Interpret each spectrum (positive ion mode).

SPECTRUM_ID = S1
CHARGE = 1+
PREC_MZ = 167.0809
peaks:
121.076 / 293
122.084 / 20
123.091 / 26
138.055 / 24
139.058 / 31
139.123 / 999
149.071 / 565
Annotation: Ion C8H11N2O2+, likely [M+H]+ of C8H10N2O2; structure open. Much of the strong signal is not assigned to this ion. RT 88 s.

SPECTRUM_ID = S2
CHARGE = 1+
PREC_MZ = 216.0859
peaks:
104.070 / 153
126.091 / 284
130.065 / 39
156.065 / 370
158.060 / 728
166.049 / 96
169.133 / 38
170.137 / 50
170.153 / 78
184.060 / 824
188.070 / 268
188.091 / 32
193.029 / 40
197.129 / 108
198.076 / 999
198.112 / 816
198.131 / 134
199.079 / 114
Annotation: Ion formula probably C9H14NO5+. RT 88 s.

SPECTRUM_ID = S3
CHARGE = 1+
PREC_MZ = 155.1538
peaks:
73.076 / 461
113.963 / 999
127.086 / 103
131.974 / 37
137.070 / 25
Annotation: By mass alone: 73.076 C3H9N2+. RT 88 s.

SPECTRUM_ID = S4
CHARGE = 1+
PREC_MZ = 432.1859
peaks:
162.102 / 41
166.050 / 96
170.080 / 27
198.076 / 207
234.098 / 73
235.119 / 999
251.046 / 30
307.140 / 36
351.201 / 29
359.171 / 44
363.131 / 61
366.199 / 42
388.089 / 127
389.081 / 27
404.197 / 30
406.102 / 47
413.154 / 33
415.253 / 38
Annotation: Ion formula probably C20H26N5O6+. RT 90 s.

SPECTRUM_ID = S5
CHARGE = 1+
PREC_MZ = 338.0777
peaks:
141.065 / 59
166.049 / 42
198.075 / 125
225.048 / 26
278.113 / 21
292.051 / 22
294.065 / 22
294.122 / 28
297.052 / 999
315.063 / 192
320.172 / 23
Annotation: Ion formula probably C17H13ClN5O+. RT 90 s.

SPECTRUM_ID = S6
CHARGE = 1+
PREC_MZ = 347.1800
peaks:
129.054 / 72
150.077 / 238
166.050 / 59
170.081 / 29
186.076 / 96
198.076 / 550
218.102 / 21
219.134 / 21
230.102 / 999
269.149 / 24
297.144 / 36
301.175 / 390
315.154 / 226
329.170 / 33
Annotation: Ion C15H27N2O7+, likely [M+H]+ of C15H26N2O7; structure open. Class: Carboxylic acids and derivatives. RT 93 s.

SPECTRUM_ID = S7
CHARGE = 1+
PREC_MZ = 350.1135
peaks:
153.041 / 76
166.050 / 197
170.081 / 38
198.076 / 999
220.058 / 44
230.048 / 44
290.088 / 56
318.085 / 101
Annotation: Ranked ion formulas (unconfirmed): C17H21NO5P+ (62% of fragment height); C18H21ClNO4+ (62% of fragment height). RT 94 s.

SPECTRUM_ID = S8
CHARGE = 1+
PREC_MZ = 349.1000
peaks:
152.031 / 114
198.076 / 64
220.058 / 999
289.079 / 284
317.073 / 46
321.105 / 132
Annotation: Neutral losses: CO to 321.105, C2H4O2 to 289.079, C5H7NO3 to 220.058. RT 101 s.

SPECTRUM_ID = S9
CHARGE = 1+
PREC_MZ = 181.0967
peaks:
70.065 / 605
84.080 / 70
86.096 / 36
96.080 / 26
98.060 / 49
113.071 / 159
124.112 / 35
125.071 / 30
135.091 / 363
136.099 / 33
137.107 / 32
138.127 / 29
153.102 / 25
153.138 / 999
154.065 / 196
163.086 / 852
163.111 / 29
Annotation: Ion formula probably C9H13N2O2+. RT 102 s.

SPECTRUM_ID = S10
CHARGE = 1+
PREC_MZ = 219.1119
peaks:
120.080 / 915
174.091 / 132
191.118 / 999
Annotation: Ion C12H15N2O2+, likely [M+H]+ of C12H14N2O2; structure open. RT 106 s.
Structure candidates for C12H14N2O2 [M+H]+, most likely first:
  Cyclo(L-Phe-Ala), CC1NC(=O)C(Cc2ccccc2)NC1=O, p=0.48
  not listed, p=0.52

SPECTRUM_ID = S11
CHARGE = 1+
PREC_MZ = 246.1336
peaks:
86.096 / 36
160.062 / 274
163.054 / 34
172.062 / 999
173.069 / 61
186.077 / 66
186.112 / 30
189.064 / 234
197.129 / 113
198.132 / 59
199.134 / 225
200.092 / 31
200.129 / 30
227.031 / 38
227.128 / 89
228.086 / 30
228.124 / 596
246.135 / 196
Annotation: Ion formula probably C12H16N5O+. RT 107 s.

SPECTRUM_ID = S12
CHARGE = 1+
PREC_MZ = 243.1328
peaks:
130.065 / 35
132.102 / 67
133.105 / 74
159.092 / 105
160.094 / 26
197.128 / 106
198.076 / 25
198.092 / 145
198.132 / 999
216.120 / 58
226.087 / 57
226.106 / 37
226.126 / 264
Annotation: Ion C11H19N2O4+, likely [M+H]+ of C11H18N2O4; structure open. Much of the strong signal is not assigned to this ion. RT 107 s.

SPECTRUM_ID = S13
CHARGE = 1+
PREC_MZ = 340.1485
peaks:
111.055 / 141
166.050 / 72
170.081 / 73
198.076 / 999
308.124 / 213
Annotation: Ion formula probably C15H22N3O6+. RT 108 s.

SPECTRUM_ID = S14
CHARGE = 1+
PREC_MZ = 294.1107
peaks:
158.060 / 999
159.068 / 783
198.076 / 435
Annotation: Ranked ion formulas (unconfirmed): C10H20N3O5S+ (100% of fragment height). RT 110 s.

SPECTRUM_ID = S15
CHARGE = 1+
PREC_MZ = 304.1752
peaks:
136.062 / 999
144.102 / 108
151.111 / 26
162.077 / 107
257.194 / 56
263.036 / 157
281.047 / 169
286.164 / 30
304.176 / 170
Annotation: Ranked ion formulas (unconfirmed): C15H22N5O2+ (66% of fragment height). The first would be C15H21N5O2 as [M+H]+. By mass alone: 162.077 C7H8N5+, 144.102 C7H14NO2+, 136.062 C5H6N5+. Possible markers: 136.062 (protonated adenine). RT 111 s.

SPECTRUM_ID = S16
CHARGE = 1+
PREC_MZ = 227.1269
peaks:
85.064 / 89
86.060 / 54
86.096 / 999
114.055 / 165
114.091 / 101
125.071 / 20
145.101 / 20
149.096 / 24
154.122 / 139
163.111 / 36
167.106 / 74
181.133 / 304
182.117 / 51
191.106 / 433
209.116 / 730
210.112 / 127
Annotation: Neutral losses: 2 H2O to 191.106. By mass alone: 154.122 C9H16NO+, 86.096 C5H12N+, 85.064 C5H9O+. Possible markers: 86.096 (leucine or isoleucine immonium). RT 111 s.

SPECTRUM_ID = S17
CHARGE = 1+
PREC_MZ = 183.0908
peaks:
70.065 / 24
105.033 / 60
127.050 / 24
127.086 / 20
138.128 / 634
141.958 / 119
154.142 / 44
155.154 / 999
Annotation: Ion formula probably C12H11N2+. The call may need more than this one scan. Much of the strong signal is not assigned to this ion. RT 113 s.

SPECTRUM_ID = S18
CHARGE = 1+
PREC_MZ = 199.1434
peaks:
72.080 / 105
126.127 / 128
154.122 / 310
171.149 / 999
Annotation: Ion C10H19N2O2+, likely [M+H]+ of C10H18N2O2; structure open. RT 113 s.
Structure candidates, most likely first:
  3,6-Diisopropylpiperazine-2,5-dione, CC(C)C1NC(=O)C(C(C)C)NC1=O as [M+H]+, p=0.48
  3,6-diethyl-3,6-dimethylpiperazine-2,5-dione, CCC1(C)NC(=O)C(C)(CC)NC1=O as [M+H]+, p=0.06
  3-propan-2-yl-6-propylpiperazine-2,5-dione, CCCC1NC(=O)C(C(C)C)NC1=O as [M+H]+, p=0.06
  Valylvaline, CC(C)C(N)C(=O)NC(C(=O)O)C(C)C as [M+H-H2O]+, p=0.03
  3-ethyl-3-methyl-6-propan-2-ylpiperazine-2,5-dione, CCC1(C)NC(=O)C(C(C)C)NC1=O as [M+H]+, p=0.03
  not listed, p=0.34

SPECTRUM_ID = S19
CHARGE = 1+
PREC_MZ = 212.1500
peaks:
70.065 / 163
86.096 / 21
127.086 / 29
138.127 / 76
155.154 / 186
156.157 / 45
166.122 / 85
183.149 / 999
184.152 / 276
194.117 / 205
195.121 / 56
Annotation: By mass alone: 155.154 C9H19N2+, 138.127 C9H16N+. RT 113 s.

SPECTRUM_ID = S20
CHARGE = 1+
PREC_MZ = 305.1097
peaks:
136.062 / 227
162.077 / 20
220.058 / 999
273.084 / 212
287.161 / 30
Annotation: Ranked ion formulas (unconfirmed): C8H22N2O8P+ (65% of fragment height). Neutral losses: CH4O to 273.084. By mass alone: 136.062 C5H6N5+. Possible markers: 136.062 (protonated adenine). RT 114 s.

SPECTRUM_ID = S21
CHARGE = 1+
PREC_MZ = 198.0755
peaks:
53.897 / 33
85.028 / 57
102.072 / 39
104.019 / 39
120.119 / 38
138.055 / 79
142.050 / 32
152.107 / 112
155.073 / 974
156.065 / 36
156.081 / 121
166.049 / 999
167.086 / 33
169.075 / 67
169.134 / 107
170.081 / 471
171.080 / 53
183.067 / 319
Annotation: Ion formula probably C9H12NO4+. Much of the strong signal is not assigned to this ion. RT 117 s.

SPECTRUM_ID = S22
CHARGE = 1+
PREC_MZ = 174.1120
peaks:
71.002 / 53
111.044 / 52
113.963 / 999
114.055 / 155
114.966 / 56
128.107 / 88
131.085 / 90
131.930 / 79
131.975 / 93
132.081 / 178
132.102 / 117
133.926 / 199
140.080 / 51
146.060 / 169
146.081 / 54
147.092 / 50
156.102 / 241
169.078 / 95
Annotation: Ion formula probably C8H16NO3+. Much of the strong signal is not assigned to this ion. RT 118 s.

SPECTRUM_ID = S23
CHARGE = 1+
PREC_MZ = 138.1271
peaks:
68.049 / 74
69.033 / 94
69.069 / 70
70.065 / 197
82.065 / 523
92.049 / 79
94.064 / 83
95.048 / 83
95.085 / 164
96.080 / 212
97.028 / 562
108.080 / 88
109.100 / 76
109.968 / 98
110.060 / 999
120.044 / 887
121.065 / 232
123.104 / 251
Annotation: The ion is C9H16N+. Much of the strong signal is not assigned to this ion. RT 121 s.

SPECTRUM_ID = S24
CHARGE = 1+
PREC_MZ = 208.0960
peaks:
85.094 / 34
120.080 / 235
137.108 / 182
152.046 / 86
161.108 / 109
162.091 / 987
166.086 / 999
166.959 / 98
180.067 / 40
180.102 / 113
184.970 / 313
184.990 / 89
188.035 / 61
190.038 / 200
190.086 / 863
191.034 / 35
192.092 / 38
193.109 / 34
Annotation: [M+H]+ of C11H13NO3, probably N-acetylphenylalanine, CC(=O)NC(Cc1ccccc1)C(=O)O. RT 127 s.
Structure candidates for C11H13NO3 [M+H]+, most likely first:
  N-acetylphenylalanine, CC(=O)NC(Cc1ccccc1)C(=O)O, p=0.87
  not listed, p=0.13

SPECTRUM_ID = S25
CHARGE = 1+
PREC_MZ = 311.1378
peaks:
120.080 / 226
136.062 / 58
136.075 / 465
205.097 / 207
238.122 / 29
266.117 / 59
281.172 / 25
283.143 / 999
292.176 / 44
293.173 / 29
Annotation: Ranked ion formulas (unconfirmed): C18H19N2O3+ (77% of fragment height). The first would be C18H18N2O3 as [M+H]+. Neutral losses: CO to 283.143. By mass alone: 136.075 C8H10NO+, 120.080 C8H10N+. Possible markers: 136.075 (tyrosine immonium), 120.080 (phenylalanine immonium). RT 127 s.

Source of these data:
Sample origin: Aspergillus sp. 3G and Phellinus noxius
Instrument: LTQ Orbitrap Elite
Study design: Aspergillus strain 3G was cocultured with the wood-rotting fungus Phellinus noxius and the extract was analysed by LC-MS/MS. The dataset supports molecular networking, with fellutamides as a keyword of interest.
Preparation in this study: Coculture extract analysed by LC-MS/MS on an LTQ Orbitrap Elite in positive mode.
Strain: 3G
Method: positive mode, LTQ Orbitrap Elite
Treatment: co-culture with Phellinus noxius
Project: Aspergillus 3G cocultured with Phellinus noxius
Keywords: Aspergillus, Phellinus, fellutamides
Repository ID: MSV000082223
